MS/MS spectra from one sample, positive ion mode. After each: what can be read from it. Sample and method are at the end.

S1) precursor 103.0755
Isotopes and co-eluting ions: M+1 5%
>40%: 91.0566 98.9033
Best ion formula, uncertain: C5H11O2+. A better scan would help confirm this. Much of the strong signal is not assigned to this ion. Retention 1101 s. Energy setting: 35.

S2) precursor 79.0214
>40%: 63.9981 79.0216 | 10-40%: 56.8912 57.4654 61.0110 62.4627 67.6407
[M+H]+ of C2H6OS; a weak lead is Dimethyl sulfoxide, C[S+](C)[O-] or something close to it. Confidence 0.53. Retention 1112 s. Energy setting: 35.
Peaks: 61.0110: C2H5S+ loss of H2O; 79.0216: precursor
Structure candidates for C2H6OS [M+H]+, most likely first: 0.49 Dimethyl sulfoxide, C[S+](C)[O-]; 0.13 2-Mercaptoethanol, OCCS; 0.06 1-sulfanylethanol, CC(O)S; 0.32 other

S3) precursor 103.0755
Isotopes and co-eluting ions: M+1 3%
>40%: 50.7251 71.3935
Best ion formula, uncertain: C5H11O2+. A better scan would help confirm this. Much of the strong signal is not assigned to this ion. Retention 1106 s. Energy setting: 35.

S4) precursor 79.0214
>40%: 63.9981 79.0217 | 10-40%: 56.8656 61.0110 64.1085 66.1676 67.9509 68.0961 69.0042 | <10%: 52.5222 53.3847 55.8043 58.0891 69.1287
Ion formula C2H7OS+; adduct and structure open. Confidence 0.96. Retention 1099 s. Energy setting: 35.
Peaks: 61.0110: C2H5S+ loss of H2O; 79.0217: precursor
Structure candidates for C2H6OS [M+H]+, most likely first: 0.14 Dimethyl sulfoxide, C[S+](C)[O-]; 0.04 2-Mercaptoethanol, OCCS; 0.82 other

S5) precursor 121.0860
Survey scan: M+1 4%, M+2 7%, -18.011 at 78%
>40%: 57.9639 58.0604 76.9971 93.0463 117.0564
Best ion formula, uncertain: C5H13O3+. Much of the strong signal is not assigned to this ion. Retention 1097 s. Energy setting: 35.

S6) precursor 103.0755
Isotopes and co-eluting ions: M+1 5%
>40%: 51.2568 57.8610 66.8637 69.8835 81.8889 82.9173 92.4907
Ion formula C5H11O2+; adduct and structure open. May be an in-source fragment. Much of the strong signal is not assigned to this ion. Retention 1111 s. Energy setting: 35.

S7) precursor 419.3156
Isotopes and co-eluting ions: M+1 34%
>40%: 71.0859 149.0239 | 10-40%: 57.0703 85.1017 112.8962 | <10%: 79.9656 86.9924 96.9857 110.8901 159.9140 212.1722 276.0869 318.8316 342.2636
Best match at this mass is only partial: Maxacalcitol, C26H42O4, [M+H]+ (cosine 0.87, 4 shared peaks). Candidate ion formulas, none certain: C26H43O4+ (score 0.76, explains 54%). If C26H43O4+: peaks explained: 149.0239 C8H5O3+, 85.1017 C6H13+, 71.0859 C5H11+, 57.0703 C4H9+. Retention 1102 s. Energy setting: 35.

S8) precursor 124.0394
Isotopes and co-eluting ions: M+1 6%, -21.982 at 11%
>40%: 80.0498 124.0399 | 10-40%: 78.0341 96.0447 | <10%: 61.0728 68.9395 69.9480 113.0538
[M+H]+ of C6H5NO2; a weak lead is nicotinic acid, O=C(O)c1cccnc1 or something close to it. Likely class: Pyridines and derivatives. Confidence 0.67. Retention 1098 s. Energy setting: 35.
Peaks: 78.0341: C5H4N+ loss of CH2O2; 80.0498: C5H6N+ loss of CO2; 96.0447: C5H6NO+ loss of CO; 124.0399: precursor
Structure candidates for C6H5NO2 [M+H]+, most likely first: 0.42 nicotinic acid, O=C(O)c1cccnc1; 0.58 other

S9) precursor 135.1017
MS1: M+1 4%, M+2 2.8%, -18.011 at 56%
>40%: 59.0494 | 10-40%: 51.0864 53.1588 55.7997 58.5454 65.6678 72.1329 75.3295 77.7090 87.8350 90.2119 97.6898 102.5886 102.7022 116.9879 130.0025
Ion C6H15O3+, likely [M+H]+ of C6H14O3; structure open. Much of the strong signal is not assigned to this ion. Retention 1098 s. Energy setting: 35.

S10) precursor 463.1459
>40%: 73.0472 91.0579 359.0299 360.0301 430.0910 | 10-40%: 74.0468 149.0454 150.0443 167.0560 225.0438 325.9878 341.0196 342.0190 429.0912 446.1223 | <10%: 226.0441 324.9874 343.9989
Reads as siloxane background ion. Confidence 0.95. Retention 1105 s. Energy setting: 35.

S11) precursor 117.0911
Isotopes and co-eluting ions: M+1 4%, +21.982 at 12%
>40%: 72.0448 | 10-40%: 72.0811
Ion C6H13O2+, likely [M+H]+ of C6H12O2; structure open. Much of the strong signal is not assigned to this ion. Retention 1097 s. Energy setting: 35.

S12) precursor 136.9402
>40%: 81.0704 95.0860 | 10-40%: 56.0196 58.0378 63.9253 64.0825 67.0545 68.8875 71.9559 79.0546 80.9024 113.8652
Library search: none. Formula: undetermined. The spectrum may be mixed. Retention 1106 s. Energy setting: 35.

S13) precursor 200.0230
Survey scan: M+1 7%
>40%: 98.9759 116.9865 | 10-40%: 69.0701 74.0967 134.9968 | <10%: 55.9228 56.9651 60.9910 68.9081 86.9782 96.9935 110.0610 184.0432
Reads as inorganic or metal-containing ion. Confidence 0.80. Retention 1108 s. Energy setting: 35.

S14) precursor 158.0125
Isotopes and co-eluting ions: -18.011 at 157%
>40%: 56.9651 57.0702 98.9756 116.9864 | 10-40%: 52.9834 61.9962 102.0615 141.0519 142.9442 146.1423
Probably not a sample metabolite as such: calcium adduct ion, CaC4H8NO3+. A better scan would help confirm this. Confidence 0.85. Retention 1099 s. Energy setting: 35.

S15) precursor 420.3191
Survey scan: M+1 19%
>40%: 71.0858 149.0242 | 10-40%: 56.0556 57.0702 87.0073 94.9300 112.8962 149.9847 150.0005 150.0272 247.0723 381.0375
Ion formula C26H43O4+; adduct and structure open. What was isolated is the M+1 isotope of that ion. Retention 1097 s. Energy setting: 35.

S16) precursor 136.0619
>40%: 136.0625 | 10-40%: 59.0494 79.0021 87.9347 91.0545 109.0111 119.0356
Ion formula C5H6N5+; adduct and structure open. The spectrum may be mixed. Retention 1099 s. Energy setting: 35.

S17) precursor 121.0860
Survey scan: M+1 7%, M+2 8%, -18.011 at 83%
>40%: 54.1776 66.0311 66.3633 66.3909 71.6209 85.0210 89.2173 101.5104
Ion formula C5H13O3+; adduct and structure open. A better scan would help confirm this. Much of the strong signal is not assigned to this ion. Retention 1102 s. Energy setting: 35.

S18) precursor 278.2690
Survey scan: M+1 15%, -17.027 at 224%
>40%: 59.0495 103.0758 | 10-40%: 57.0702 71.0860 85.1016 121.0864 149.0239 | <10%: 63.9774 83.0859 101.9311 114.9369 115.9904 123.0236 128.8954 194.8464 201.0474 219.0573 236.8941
[M+NH4]+ of C15H32O3; a weak lead is 1-[2-(2-methoxyethoxy)ethoxy]decane, CCCCCCCCCCOCCOCCOC or something close to it. Likely class: Organooxygen compounds. Confidence 0.52. Retention 1112 s. Energy setting: 35.
Peaks: 57.0702: C4H9+; 59.0495: C3H7O+; 71.0860: C5H11+; 85.1016: C6H13+ loss of C9H23NO3; 103.0758: C5H11O2+ loss of C10H25NO; 121.0864: C5H13O3+ loss of C10H23N
Structure candidates for C15H32O3 [M+NH4]+, most likely first: 0.52 1-[2-(2-methoxyethoxy)ethoxy]decane, CCCCCCCCCCOCCOCCOC; 0.04 2-(1-decoxypropan-2-yloxy)ethanol, CCCCCCCCCCOCC(C)OCCO; 0.44 other

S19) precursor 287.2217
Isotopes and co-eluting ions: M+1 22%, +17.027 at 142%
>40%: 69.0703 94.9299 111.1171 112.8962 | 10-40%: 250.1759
[M+H]+ of C16H30O4, probably 2,2,4-Trimethyl-1,3-pentadienol diisobutyrate, CC(C)C(=O)OCC(C)(C)C(OC(=O)C(C)C)C(C)C. Confidence 0.88. Retention 1106 s. Energy setting: 35.
Peaks: 69.0703: C5H9+; 111.1171: C8H15+ loss of C8H16O4
Structure candidates for C16H30O4 [M+H]+, most likely first: 0.88 2,2,4-Trimethyl-1,3-pentadienol diisobutyrate, CC(C)C(=O)OCC(C)(C)C(OC(=O)C(C)C)C(C)C; 0.12 other

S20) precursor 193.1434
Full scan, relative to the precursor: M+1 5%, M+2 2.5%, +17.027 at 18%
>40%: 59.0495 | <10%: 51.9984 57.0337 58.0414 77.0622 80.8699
Best ion formula, uncertain: C9H21O4+. Confidence 0.81. Retention 1102 s. Energy setting: 35.
Peaks: 59.0495: C3H7O+ loss of C6H14O3
Structure candidates for C9H20O4 [M+H]+, most likely first: 0.20 2-[2-(2-hydroxypropoxy)propoxy]propan-1-ol, CC(O)COC(C)COC(C)CO; 0.13 3-[3-(3-hydroxypropoxy)propoxy]propan-1-ol, OCCCOCCCOCCCO; 0.04 1-[2-(2-hydroxypropoxy)propoxy]propan-2-ol, CC(O)COCC(C)OCC(C)O; 0.63 other

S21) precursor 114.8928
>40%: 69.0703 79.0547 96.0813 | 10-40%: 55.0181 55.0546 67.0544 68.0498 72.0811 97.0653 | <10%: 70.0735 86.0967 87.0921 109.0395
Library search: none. Formula: undetermined. The spectrum may be mixed. Retention 1099 s. Energy setting: 35.

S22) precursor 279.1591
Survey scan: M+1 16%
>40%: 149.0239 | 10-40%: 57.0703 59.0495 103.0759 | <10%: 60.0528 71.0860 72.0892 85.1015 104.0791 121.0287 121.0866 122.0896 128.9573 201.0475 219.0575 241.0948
Ion C16H23O4+, likely [M+H]+ of C16H22O4; structure open. Likely class: Benzene and substituted derivatives. Confidence 0.99. Retention 1100 s. Energy setting: 35.
Peaks: 57.0703: C4H9+; 59.0495: C3H7O+; 71.0860: C5H11+; 85.1015: C6H13+ loss of C10H10O4; 103.0759: C5H11O2+ loss of C11H12O2; 121.0287: C7H5O2+ loss of C9H18O2; 149.0239: C8H5O3+ loss of C8H18O
Structure candidates for C16H22O4 [M+H]+, most likely first: 0.30 Dibutyl phthalate, CCCCOC(=O)c1ccccc1C(=O)OCCCC; 0.07 MEHP, CCCCC(CC)COC(=O)c1ccccc1C(=O)O; 0.07 Diisobutyl phthalate, CC(C)COC(=O)c1ccccc1C(=O)OCC(C)C; 0.05 Octyl hydrogen phthalate, CCCCCCCCOC(=O)c1ccccc1C(=O)O; 0.51 other

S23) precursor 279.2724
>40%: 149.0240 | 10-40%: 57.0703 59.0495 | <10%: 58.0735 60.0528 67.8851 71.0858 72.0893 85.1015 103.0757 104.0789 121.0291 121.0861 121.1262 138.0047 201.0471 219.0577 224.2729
Ion formula C15H36NO3+; adduct and structure open. What was isolated is the M+1 isotope of that ion. The spectrum may be mixed. Retention 1098 s. Energy setting: 35.

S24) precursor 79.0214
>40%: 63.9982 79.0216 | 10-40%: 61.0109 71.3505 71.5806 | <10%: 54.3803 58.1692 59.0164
Ion formula C2H7OS+; adduct and structure open. Confidence 0.98. Retention 1104 s. Energy setting: 35.
Peaks: 61.0109: C2H5S+ loss of H2O; 79.0216: precursor
Structure candidates for C2H6OS [M+H]+, most likely first: 0.07 Dimethyl sulfoxide, C[S+](C)[O-]; 0.04 2-Mercaptoethanol, OCCS; 0.89 other

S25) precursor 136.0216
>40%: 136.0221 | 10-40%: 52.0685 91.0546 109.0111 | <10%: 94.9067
Best ion formula, uncertain: C7H6NS+. The spectrum may be mixed. Retention 1103 s. Energy setting: 35.

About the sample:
Species: Vibrio cholerae
MS platform: Thermo Fusion Orbitrap
Sample: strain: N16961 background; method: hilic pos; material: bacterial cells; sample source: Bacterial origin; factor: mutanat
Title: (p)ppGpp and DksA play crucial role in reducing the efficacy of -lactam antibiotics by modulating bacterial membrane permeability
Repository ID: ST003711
